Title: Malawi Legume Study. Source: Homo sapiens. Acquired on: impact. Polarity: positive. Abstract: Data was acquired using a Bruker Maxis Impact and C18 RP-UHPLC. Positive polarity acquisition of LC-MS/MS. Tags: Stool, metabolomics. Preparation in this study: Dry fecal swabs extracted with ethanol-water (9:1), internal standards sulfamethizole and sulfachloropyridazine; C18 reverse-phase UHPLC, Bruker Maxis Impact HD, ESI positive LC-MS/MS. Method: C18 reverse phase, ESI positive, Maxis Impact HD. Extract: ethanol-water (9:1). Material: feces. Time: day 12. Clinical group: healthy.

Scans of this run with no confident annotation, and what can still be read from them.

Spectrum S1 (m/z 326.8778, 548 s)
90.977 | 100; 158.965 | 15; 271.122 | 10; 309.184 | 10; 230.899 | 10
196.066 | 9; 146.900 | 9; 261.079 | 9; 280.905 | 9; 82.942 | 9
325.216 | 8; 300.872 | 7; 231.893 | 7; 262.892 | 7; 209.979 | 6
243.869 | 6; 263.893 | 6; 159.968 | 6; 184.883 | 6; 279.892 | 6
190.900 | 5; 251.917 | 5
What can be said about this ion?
Reads as inorganic or metal-containing ion. Confidence 0.65.

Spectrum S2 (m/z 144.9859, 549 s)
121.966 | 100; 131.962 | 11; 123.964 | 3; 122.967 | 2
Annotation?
Ion formula probably C5H2N2NaS+. Much of the strong signal is not assigned to this ion.

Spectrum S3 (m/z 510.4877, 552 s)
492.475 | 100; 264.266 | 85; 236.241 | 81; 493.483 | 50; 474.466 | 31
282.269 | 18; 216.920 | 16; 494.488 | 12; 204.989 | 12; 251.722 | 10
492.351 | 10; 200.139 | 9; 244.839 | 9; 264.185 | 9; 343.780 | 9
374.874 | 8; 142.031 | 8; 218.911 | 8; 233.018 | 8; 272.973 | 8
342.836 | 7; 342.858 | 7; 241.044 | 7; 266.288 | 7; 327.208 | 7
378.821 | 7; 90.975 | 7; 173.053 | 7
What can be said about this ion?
Likely formula C32H63NO3 ([M+H]+, ion C32H64NO3+).

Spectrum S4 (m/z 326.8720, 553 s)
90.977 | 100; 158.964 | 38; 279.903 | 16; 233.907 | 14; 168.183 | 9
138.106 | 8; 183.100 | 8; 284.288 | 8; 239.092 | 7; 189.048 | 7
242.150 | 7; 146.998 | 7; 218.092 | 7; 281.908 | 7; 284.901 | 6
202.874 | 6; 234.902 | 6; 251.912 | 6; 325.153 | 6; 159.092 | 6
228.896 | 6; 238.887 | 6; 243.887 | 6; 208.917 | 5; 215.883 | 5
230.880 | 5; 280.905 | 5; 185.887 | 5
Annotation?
Reads as inorganic or metal-containing ion. Confidence 0.65.

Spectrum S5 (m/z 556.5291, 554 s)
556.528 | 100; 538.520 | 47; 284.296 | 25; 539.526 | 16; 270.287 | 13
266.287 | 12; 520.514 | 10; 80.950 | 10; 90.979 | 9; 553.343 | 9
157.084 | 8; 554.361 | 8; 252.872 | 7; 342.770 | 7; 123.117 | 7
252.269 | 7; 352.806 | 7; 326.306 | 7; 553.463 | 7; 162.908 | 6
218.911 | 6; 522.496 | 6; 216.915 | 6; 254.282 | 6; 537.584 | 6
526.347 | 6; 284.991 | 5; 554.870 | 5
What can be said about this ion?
Likely formula C34H69NO4 ([M+H]+, ion C34H70NO4+).

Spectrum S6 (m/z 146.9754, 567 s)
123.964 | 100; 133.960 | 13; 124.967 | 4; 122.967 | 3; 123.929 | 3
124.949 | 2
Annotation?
Reads as inorganic or metal-containing ion. Confidence 0.80.

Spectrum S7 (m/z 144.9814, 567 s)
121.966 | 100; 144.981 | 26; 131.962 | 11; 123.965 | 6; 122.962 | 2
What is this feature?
Reads as inorganic or metal-containing ion. Confidence 0.80.

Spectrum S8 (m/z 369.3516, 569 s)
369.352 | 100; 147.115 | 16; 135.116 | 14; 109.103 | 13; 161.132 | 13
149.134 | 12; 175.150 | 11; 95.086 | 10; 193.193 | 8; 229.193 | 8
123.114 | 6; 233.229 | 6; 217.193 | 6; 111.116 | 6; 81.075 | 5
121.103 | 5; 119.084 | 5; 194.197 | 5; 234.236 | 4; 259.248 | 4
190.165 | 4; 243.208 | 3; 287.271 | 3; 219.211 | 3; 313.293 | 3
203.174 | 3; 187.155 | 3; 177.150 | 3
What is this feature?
The ion is C27H45+.

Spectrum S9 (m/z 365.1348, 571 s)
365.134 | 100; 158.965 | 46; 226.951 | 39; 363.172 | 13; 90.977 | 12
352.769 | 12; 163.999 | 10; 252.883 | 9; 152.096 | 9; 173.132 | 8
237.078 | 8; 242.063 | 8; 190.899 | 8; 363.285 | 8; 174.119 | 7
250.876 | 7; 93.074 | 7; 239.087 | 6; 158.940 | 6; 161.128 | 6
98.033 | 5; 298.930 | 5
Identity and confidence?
Ion formula probably C20H22NaO5+. A better scan would help confirm this. Much of the strong signal is not assigned to this ion.

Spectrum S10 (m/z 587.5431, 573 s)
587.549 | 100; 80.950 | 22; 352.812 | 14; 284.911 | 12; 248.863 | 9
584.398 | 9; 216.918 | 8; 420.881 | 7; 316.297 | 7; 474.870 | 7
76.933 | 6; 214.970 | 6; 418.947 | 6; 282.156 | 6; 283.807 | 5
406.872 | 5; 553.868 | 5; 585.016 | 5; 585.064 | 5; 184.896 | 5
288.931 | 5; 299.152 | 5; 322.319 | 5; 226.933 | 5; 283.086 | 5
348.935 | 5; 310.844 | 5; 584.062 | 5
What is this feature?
Reads as inorganic or metal-containing ion. Confidence 0.65.

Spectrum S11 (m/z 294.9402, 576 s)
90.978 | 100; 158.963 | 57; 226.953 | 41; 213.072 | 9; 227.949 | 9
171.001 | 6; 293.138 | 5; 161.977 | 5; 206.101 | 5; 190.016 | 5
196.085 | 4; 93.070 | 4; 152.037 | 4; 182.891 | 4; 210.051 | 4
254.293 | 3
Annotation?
Likely salt cluster ion: C4O4F6Na3+. Confidence 0.97.

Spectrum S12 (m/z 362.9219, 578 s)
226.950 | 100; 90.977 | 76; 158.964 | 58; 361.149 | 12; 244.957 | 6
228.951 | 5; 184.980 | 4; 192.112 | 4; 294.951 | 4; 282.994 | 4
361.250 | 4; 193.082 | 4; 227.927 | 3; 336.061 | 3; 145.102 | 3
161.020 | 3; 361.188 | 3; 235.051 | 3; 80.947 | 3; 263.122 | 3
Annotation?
Reads as inorganic or metal-containing ion. Confidence 0.80.

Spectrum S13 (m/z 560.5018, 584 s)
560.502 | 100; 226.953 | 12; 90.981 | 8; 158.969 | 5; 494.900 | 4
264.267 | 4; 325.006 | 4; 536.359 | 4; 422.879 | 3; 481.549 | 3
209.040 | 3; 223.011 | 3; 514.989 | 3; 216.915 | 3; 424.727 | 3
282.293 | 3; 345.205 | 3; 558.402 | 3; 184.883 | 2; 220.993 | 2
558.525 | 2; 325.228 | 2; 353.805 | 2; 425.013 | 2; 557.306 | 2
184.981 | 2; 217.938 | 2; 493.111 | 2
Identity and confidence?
Ion formula probably C36H66NO3+. A better scan would help confirm this.

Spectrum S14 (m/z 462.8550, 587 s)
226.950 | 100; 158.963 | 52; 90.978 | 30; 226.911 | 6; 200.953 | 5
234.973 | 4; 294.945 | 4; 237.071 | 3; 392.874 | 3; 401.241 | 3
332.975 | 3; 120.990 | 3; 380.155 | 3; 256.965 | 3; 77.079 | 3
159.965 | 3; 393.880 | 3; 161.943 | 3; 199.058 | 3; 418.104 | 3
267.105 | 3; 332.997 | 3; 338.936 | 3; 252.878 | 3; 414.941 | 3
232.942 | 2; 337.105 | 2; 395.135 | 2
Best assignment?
Reads as inorganic or metal-containing ion. Confidence 0.80.

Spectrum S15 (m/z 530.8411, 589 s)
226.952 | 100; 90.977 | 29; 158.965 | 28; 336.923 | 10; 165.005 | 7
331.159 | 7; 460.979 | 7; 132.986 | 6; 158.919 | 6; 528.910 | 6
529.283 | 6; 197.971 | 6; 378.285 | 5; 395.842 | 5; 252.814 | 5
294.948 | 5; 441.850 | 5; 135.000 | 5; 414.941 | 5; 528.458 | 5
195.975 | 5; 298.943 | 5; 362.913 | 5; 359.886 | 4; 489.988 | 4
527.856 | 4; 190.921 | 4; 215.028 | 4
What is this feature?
Reads as inorganic or metal-containing ion. Confidence 0.65.

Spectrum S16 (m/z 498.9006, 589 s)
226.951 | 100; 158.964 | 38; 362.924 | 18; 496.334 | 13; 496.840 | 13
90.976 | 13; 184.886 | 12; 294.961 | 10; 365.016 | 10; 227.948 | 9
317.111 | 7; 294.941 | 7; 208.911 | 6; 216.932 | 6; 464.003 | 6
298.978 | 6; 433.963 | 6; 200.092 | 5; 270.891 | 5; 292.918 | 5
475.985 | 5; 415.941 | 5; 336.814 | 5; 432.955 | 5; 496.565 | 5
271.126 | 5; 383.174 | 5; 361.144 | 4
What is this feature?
Reads as inorganic or metal-containing ion. Confidence 0.65.

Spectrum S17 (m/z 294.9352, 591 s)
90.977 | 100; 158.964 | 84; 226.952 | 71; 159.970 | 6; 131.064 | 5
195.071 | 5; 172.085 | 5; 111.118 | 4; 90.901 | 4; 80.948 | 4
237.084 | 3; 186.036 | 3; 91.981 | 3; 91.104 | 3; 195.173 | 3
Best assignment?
Reads as inorganic or metal-containing ion. Confidence 0.80.

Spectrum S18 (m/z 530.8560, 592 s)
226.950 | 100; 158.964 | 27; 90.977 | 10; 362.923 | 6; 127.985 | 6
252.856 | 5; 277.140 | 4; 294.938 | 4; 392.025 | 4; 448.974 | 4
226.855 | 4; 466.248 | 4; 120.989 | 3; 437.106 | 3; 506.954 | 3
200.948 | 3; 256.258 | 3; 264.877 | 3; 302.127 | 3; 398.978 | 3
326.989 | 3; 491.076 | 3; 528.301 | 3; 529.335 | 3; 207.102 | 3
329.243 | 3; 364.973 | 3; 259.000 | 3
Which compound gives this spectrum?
Reads as inorganic or metal-containing ion. Confidence 0.65.

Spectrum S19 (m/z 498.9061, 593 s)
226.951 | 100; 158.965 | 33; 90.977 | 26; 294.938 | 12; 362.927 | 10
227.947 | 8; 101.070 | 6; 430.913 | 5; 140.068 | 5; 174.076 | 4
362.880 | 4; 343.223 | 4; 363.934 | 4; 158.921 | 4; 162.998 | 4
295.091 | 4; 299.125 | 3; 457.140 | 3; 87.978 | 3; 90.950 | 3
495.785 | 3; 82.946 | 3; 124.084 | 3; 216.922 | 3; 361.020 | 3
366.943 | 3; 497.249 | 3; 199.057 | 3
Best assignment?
Reads as inorganic or metal-containing ion. Confidence 0.80.
